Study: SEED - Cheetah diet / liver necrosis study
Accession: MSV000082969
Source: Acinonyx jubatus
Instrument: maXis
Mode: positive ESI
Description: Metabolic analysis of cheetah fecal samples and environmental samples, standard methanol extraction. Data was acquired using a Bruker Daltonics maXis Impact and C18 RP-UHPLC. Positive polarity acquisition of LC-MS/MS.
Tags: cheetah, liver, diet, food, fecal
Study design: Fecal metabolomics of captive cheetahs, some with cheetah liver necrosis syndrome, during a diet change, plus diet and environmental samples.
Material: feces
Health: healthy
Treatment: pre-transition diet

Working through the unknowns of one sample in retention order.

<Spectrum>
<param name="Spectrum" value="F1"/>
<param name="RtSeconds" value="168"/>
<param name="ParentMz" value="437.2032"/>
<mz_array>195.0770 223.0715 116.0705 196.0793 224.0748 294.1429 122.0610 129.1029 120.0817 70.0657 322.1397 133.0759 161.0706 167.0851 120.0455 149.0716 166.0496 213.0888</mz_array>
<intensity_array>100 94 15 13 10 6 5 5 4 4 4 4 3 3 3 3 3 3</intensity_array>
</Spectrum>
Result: Best ion formula, uncertain: C20H29N4O7+.
Annotated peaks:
- 223.0715 C10H11N2O4+
- 195.0770 C9H11N2O3+
- 129.1029 C6H13N2O+
- 122.0610 C7H8NO+
- 116.0705 C5H10NO2+

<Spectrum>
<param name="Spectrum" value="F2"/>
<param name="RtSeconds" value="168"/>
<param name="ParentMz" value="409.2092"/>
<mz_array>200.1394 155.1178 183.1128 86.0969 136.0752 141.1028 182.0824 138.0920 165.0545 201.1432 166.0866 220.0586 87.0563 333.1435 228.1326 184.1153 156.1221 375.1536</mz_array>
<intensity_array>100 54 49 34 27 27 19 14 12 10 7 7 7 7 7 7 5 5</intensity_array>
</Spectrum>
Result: [M+H]+ of C19H28N4O6; a weak lead is Asn-Leu-Tyr, CC(C)CC(NC(=O)C(N)CC(N)=O)C(=O)NC(Cc1ccc(O)cc1)C(=O)O or something close to it. Likely class: Polypeptides.
Annotated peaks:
- 333.1435 C17H21N2O5+ (loss of C2H8N2O)
- 200.1394 C9H18N3O2+
- 183.1128 C9H15N2O2+
- 166.0866 C9H12NO2+
- 165.0545 C9H9O3+
- 155.1178 C8H15N2O+
- 141.1028 C7H13N2O+
- 138.0920 C8H12NO+
- 136.0752 C8H10NO+
- 87.0563 C3H7N2O+
- 86.0969 C5H12N+
Ranked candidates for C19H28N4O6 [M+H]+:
- Asn-Leu-Tyr, CC(C)CC(NC(=O)C(N)CC(N)=O)C(=O)NC(Cc1ccc(O)cc1)C(=O)O: 42%
- Asn-Ile-Tyr, CCC(C)C(NC(=O)C(N)CC(N)=O)C(=O)NC(Cc1ccc(O)cc1)C(=O)O: 10%
- none of these: 48%

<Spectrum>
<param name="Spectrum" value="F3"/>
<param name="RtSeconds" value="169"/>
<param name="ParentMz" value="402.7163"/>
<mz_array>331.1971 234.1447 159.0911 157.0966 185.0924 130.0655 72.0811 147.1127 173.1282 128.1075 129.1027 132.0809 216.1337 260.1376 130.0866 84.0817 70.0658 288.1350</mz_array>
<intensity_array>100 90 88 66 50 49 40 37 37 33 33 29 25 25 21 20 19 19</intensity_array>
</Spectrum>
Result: Fragments with one fitting formula: 147.1127 C6H15N2O2+, 132.0809 C9H10N+, 130.0866 C6H12NO2+, 130.0655 C9H8N+, 129.1027 C6H13N2O+, 128.1075 C7H14NO+, 72.0811 C4H10N+, 70.0658 C4H8N+. Often a marker: 130.0655 (indole methylene), 70.0658 (proline immonium); isomers are possible. No confident formula. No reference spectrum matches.

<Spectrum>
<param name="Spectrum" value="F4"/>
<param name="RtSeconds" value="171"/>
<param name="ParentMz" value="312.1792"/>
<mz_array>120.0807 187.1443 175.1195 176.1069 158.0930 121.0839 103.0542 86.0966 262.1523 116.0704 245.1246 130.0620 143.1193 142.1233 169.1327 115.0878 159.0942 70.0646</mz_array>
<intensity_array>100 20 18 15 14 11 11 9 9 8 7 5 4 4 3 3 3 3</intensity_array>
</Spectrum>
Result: Fragments with one fitting formula: 120.0807 C8H10N+, 116.0704 C5H10NO2+, 103.0542 C8H7+, 86.0966 C5H12N+. Often a marker: 120.0807 (phenylalanine immonium); isomers are possible. No confident formula. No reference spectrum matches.

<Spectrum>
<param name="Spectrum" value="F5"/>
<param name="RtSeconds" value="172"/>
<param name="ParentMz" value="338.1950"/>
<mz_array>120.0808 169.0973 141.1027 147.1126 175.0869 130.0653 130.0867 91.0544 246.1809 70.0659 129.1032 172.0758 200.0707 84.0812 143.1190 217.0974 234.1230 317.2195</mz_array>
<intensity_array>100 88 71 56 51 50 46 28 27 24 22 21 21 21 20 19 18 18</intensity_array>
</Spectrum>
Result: Fragments with one fitting formula: 147.1126 C6H15N2O2+, 141.1027 C7H13N2O+, 130.0867 C6H12NO2+, 130.0653 C9H8N+, 120.0808 C8H10N+, 91.0544 C7H7+, 84.0812 C5H10N+. Often a marker: 130.0653 (indole methylene), 120.0808 (phenylalanine immonium), 91.0544 (benzyl or tropylium); isomers are possible. No confident formula. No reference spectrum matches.

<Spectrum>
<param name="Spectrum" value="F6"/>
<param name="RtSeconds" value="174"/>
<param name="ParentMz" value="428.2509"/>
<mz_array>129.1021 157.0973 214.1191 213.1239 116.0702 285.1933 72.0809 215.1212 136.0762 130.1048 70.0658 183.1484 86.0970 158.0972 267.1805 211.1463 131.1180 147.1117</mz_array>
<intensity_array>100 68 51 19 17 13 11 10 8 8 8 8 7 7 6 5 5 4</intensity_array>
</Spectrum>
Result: [M+H]+ of C19H33N5O6; a weak lead is CC(C)C(NC(=O)CN)C(=O)NCC(=O)NC(C(=O)N1CCCC1C(=O)O)C(C)C or something close to it. Likely class: Polypeptides.
Annotated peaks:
- 285.1933 C13H25N4O3+
- 267.1805 C12H27O6+
- 214.1191 C9H16N3O3+
- 213.1239 C10H17N2O3+
- 158.0972 C11H12N+
- 157.0973 C7H13N2O2+
- 136.0762 C8H10NO+
- 131.1180 C6H15N2O+
- 129.1021 C6H13N2O+
- 116.0702 C5H10NO2+
- 86.0970 C5H12N+
- 72.0809 C4H10N+
- 70.0658 C4H8N+
Ranked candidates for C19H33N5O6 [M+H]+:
- CC(C)C(NC(=O)CN)C(=O)NCC(=O)NC(C(=O)N1CCCC1C(=O)O)C(C)C: 59%
- none of these: 41%

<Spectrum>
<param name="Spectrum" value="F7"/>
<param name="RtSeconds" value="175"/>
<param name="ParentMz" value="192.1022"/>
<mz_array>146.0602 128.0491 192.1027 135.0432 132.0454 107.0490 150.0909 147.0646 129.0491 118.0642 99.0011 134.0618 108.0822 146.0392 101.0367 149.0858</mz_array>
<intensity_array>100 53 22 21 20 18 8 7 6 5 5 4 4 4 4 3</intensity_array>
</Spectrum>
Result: Composition C11H14NO2+; not identified further. Likely class: Pyridines and derivatives. A better scan would help confirm this.
Annotated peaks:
- 192.1027 precursor
- 150.0909 C9H12NO+ (loss of C2H2O)
- 146.0602 C9H8NO+ (loss of C2H6O)
- 135.0432 C8H7O2+ (loss of C3H7N)
- 132.0454 C8H6NO+ (loss of C3H8O)
- 128.0491 C9H6N+ (loss of C2H8O2)
- 107.0490 C7H7O+ (loss of C4H7NO)

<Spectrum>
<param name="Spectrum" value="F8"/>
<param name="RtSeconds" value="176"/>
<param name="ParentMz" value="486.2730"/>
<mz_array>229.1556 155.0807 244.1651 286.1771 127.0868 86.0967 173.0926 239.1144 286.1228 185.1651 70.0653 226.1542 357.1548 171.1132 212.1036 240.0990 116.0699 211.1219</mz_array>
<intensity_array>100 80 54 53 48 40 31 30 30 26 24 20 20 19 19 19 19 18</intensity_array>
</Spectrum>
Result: Fragments with one fitting formula: 173.0926 C7H13N2O3+, 171.1132 C8H15N2O2+, 127.0868 C6H11N2O+, 86.0967 C5H12N+, 70.0653 C4H8N+. Often a marker: 86.0967 (leucine or isoleucine immonium), 70.0653 (proline immonium); isomers are possible. No confident formula. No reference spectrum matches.

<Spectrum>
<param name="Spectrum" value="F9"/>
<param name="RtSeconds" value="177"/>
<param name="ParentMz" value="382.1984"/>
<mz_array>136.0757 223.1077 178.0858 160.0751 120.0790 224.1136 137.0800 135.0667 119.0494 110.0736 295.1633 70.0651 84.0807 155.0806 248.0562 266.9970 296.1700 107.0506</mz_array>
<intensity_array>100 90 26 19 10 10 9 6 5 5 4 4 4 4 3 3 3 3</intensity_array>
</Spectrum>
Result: [M+H]+ of C18H27N3O6; a weak lead is Ser-Tyr-Ile, CCC(C)C(NC(=O)C(Cc1ccc(O)cc1)NC(=O)C(N)CO)C(=O)O or something close to it. Likely class: Polypeptides.
Annotated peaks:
- 223.1077 C11H15N2O3+
- 178.0858 C10H12NO2+
- 160.0751 C10H10NO+
- 136.0757 C8H10NO+
- 119.0494 C8H7O+
- 70.0651 C4H8N+
Ranked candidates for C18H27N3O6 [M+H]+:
- Ser-Tyr-Ile, CCC(C)C(NC(=O)C(Cc1ccc(O)cc1)NC(=O)C(N)CO)C(=O)O: 17%
- Ser-Tyr-Leu, CC(C)CC(NC(=O)C(Cc1ccc(O)cc1)NC(=O)C(N)CO)C(=O)O: 13%
- none of these: 70%

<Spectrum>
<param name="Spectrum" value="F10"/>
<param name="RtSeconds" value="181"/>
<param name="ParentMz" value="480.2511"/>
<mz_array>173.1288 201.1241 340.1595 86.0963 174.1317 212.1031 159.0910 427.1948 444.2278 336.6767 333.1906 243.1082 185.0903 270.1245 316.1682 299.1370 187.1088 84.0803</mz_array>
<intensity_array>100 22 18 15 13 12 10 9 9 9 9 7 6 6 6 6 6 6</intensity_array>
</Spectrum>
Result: Fragments with one fitting formula: 173.1288 C8H17N2O2+, 86.0963 C5H12N+, 84.0803 C5H10N+. No confident formula. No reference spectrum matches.

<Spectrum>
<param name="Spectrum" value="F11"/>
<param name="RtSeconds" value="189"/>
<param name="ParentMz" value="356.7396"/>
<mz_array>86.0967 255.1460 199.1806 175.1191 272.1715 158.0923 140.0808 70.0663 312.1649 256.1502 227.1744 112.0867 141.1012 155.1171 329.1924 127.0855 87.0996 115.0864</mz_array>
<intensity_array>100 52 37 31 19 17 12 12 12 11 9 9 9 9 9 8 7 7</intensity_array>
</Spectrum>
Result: Fragments with one fitting formula: 115.0864 C5H11N2O+, 112.0867 C5H10N3+, 86.0967 C5H12N+. Often a marker: 86.0967 (leucine or isoleucine immonium); isomers are possible. No confident formula. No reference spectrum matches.

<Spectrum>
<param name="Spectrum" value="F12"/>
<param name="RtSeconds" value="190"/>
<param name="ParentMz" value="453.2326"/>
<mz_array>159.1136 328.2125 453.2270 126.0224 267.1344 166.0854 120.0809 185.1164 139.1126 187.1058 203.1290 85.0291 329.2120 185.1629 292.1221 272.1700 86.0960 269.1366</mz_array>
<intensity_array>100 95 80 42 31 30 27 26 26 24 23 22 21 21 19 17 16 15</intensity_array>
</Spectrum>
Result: Fragments with one fitting formula: 159.1136 C7H15N2O2+, 120.0809 C8H10N+, 86.0960 C5H12N+, 85.0291 C4H5O2+. Often a marker: 120.0809 (phenylalanine immonium), 86.0960 (leucine or isoleucine immonium); isomers are possible. No confident formula. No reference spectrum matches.

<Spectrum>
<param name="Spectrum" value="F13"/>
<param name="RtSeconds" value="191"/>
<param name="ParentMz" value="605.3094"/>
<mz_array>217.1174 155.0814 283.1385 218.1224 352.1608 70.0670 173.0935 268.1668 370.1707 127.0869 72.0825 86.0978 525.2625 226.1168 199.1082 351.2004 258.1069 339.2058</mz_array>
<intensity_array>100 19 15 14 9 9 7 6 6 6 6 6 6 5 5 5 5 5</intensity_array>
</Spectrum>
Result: Fragments with one fitting formula: 155.0814 C7H11N2O2+, 127.0869 C6H11N2O+. No confident formula. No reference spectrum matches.

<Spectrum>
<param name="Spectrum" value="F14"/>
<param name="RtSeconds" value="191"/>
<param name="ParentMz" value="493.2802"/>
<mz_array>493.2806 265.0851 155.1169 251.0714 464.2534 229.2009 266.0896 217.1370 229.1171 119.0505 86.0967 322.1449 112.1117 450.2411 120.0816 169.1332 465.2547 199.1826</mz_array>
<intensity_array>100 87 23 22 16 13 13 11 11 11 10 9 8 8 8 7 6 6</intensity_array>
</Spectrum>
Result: [M+H]+ of C28H36N4O4; a weak lead is O=C1CC2NCCCNCCCCN(CCCN1)C(=O)C1c3c(cccc32)OC1c1ccc(O)cc1 or something close to it.
Annotated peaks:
- 493.2806 precursor
- 464.2534 C27H34N3O4+ (loss of CH3N)
- 322.1449 C20H20NO3+
- 251.0714 C16H11O3+
- 169.1332 C9H17N2O+
- 120.0816 C8H10N+
- 112.1117 C7H14N+
- 86.0967 C5H12N+
Ranked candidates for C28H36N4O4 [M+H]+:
- O=C1C2c3cc(ccc3OC2c2ccc(O)cc2)C2CC(O)=NCCCN1CCCCNCCCN2: 27%
- O=C1CC2NCCCNCCCCN(CCCN1)C(=O)C=Cc1ccc(O)c(c1)Oc1ccc2cc1: 15%
- O=C1CC2NCCCNCCCCN(CCCN1)C(=O)C1c3c(cccc32)OC1c1ccc(O)cc1: 14%
- none of these: 44%

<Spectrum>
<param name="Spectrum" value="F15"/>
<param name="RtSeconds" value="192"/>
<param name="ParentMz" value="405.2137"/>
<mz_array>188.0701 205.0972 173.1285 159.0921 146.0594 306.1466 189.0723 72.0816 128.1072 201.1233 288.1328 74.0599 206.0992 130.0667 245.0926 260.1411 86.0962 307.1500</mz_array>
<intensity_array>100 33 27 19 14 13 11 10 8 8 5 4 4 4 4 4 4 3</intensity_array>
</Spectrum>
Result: [M+H]+ of C20H28N4O5; probably CC(C)C(N)C(=O)NC(C(=O)NC(Cc1c[nH]c2ccccc12)C(=O)O)C(C)O or a near isomer. Likely class: Polypeptides.
Annotated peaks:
- 245.0926 C13H13N2O3+
- 205.0972 C11H13N2O2+
- 201.1233 C9H17N2O3+
- 188.0701 C11H10NO2+
- 173.1285 C8H17N2O2+
- 159.0921 C10H11N2+
- 146.0594 C9H8NO+
- 128.1072 C7H14NO+
- 74.0599 C3H8NO+
- 72.0816 C4H10N+
Ranked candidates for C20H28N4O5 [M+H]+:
- CC(C)C(N)C(=O)NC(C(=O)NC(Cc1c[nH]c2ccccc12)C(=O)O)C(C)O: 73%
- none of these: 27%
